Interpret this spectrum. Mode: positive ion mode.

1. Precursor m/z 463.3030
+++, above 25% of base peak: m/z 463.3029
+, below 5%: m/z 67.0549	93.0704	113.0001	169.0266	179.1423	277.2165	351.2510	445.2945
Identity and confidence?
Tentative composition C25H44NaO6+. Confidence 0.82. Collision energy 27.5.
Annotated peaks: 463.3029 = precursor | 351.2510 = C19H36NaO4+ (C6H8O2 lost) | 277.2165 = C18H29O2+ (C7H15NaO4 lost) | 93.0704 = C7H9+ | 67.0549 = C5H7+

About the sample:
Study organism: Rostellularia procumbens
MS platform: Q Exactive
Data set: Reference metabolome of Rostellularia procumbens, several tissues, redundant spectra removed
